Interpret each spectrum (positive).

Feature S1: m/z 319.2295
Major:
105.0717, 117.0710 [C9H9+], 129.0705 [C10H9+ loss of C10H22O3], 131.0856 [C10H11+ loss of C10H20O3]
Moderate:
103.0562, 107.0855 [C8H11+], 119.0872, 128.0631 [C10H8+•], 130.0775 [C10H10+•], 141.0708 [C11H9+ loss of C9H22O3], 142.0770, 143.0856 [C11H11+ loss of C9H20O3], 145.1011 [C11H13+ loss of C9H18O3], 155.0867 [C12H11+ loss of C8H20O3]
Minor:
100.0499, 106.0711, 115.0540 [C9H7+], 116.0614, 118.0708, 127.0540 [C10H7+ loss of C10H24O3], 132.0887, 133.0997, 156.0953, 157.1018 [C12H13+ loss of C8H18O3], 159.1191, 165.0698 [C13H9+ loss of C7H22O3], 167.0824, 169.1034
Result: The ion is C20H31O3+. Retention 2036 s.

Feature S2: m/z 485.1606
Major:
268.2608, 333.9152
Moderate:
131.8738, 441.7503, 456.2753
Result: Tentative composition C20H26N6NaO5S+. This ion alone may not settle the call. Some main peaks are unassigned, so the spectrum may be mixed. Retention 1262 s.

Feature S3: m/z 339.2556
Major:
105.0708 [C8H9+]
Moderate:
107.0856 [C8H11+], 109.1034, 117.0701 [C9H9+], 119.0874, 123.0811 [C8H11O+], 129.0682, 131.0867 [C10H11+], 133.1003
Minor:
101.0583, 103.0560, 106.0768, 107.0470, 108.0874, 109.0640, 115.0514, 116.0617, 121.1003, 130.0793, 141.0664, 142.0744, 143.0849, 145.0994, 147.1144, 153.0705 [C12H9+ loss of C8H26O4], 155.0902, 162.1008, 171.1182 [C13H15+ loss of C7H20O4]
Result: Ion C20H35O4+, likely [M+H]+ of C20H34O4; structure open. Retention 2084 s.

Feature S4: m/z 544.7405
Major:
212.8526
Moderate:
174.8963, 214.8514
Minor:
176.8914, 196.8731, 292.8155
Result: Reads as inorganic or metal-containing ion. Retention 134 s.

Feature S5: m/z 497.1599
Major:
334.1415 [C16H20N3O5+ loss of C5H6N3NaS]
Moderate:
184.1161 [C10H18NS+], 269.0804, 316.1243 [C15H18N5OS+ loss of C6H8NNaO4], 335.0759, 335.1395
Minor:
100.0495, 112.9352, 137.1186, 139.0736, 203.0346, 213.7985, 223.9090, 253.0416, 267.2307, 269.1492 [C12H18N6Na+], 281.6925, 302.9362, 308.3369, 308.3822, 335.2827, 347.1361 [C16H19N4O5+ loss of C5H7N2NaS], 351.0613, 400.1043, 426.1368, 426.2118, 427.1335, 481.1529
Result: [M+Na]+ of C21H26N6O5S; best candidate, uncertain: CCCc1nc(C)c2c(=O)[nH]c(-c3cc(S(=O)(=O)N4CCNC(=O)C4)ccc3OCC)nn12. This ion alone may not settle the call. Retention 1415 s.

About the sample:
Listed for the study as a whole: mouse, rat, dog, Homo sapiens
Instrument: 6530 QTOF
Sample: material: liver microsomes; time: 4 hours
Project: sildenafil 5 species in vitro 4 hours data.
MassIVE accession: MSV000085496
